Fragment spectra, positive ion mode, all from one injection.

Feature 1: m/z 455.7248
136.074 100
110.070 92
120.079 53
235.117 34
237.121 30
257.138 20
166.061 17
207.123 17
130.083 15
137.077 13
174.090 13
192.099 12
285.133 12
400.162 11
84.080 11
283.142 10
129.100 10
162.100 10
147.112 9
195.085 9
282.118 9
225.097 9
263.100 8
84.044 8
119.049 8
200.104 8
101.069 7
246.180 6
Fragments with one fitting formula: 101.069 C4H9N2O+, 84.080 C5H10N+, 84.044 C4H6NO+. It comes off at 3.3 min.

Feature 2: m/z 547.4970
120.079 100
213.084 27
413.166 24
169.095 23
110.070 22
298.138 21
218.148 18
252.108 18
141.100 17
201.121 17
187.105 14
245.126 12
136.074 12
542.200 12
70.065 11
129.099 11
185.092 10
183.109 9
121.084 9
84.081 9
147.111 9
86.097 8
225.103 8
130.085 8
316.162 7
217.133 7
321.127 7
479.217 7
Fragments with one fitting formula: 86.097 C5H12N+, 84.081 C5H10N+, 70.065 C4H8N+. It comes off at 3.3 min.

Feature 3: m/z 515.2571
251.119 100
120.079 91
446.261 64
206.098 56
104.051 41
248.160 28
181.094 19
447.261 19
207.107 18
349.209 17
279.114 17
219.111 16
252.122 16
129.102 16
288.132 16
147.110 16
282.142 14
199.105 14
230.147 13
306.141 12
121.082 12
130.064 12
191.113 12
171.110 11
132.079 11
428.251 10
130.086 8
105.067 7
Fragments with one fitting formula: 147.110 C6H15N2O2+, 130.086 C6H12NO2+, 130.064 C9H8N+. It comes off at 3.3 min.

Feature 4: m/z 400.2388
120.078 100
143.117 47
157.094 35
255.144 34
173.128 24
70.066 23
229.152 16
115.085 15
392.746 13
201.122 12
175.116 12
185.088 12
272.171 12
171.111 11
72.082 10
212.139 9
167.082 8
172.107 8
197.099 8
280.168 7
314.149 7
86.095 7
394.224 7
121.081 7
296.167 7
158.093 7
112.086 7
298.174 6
Fragments with one fitting formula: 115.085 C5H11N2O+, 86.095 C5H12N+, 70.066 C4H8N+. Commonly read as 70.066 (proline immonium), though other structures fit. It comes off at 3.3 min.

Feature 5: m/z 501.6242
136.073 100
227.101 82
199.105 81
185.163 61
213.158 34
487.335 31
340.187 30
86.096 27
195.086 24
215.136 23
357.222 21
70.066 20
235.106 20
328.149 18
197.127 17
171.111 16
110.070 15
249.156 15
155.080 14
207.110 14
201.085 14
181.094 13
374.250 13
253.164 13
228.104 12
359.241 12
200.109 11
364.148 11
Fragments with one fitting formula: 86.096 C5H12N+, 70.066 C4H8N+. Commonly read as 86.096 (leucine or isoleucine immonium), 70.066 (proline immonium), though other structures fit. It comes off at 3.5 min.

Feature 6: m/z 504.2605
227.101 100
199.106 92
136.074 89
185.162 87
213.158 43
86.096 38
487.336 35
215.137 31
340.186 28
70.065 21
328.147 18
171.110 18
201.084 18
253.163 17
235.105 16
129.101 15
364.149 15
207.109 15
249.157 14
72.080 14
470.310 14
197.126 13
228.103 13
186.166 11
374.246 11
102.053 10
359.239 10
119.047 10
Fragments with one fitting formula: 102.053 C4H8NO2+, 86.096 C5H12N+, 72.080 C4H10N+, 70.065 C4H8N+. Commonly read as 86.096 (leucine or isoleucine immonium), 70.065 (proline immonium), though other structures fit. It comes off at 3.5 min.

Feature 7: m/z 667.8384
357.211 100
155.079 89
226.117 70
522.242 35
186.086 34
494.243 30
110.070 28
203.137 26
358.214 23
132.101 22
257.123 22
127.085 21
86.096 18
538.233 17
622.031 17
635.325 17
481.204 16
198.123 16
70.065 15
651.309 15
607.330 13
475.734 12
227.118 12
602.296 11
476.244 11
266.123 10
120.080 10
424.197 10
Fragments with one fitting formula: 120.080 C8H10N+, 86.096 C5H12N+, 70.065 C4H8N+. Commonly read as 86.096 (leucine or isoleucine immonium), 70.065 (proline immonium), though other structures fit. It comes off at 3.5 min.

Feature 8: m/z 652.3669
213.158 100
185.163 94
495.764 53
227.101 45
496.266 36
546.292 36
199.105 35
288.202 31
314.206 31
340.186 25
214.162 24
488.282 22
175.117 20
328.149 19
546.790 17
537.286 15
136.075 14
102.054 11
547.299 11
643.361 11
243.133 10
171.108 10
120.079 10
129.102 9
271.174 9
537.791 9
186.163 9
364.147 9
Tentative composition C35H50N5O7+. The call may need more than this one scan. It comes off at 3.7 min.
Fragment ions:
102.054 C4H8NO2+
120.079 C8H10N+
129.102 C6H13N2O+
136.075 C8H10NO+
175.117 C6H15N4O2+
185.163 C10H21N2O+
199.105 C9H15N2O3+
213.158 C11H21N2O2+
227.101 C10H15N2O4+
243.133 C11H19N2O4+
271.174 C12H23N4O3+
340.186 C21H26NO3+
364.147 C17H22N3O6+
496.266 C29H38NO6+
537.286 C31H41N2O6+
546.292 C32H40N3O5+

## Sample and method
Organism: Mus musculus
Acquired on: impact
Run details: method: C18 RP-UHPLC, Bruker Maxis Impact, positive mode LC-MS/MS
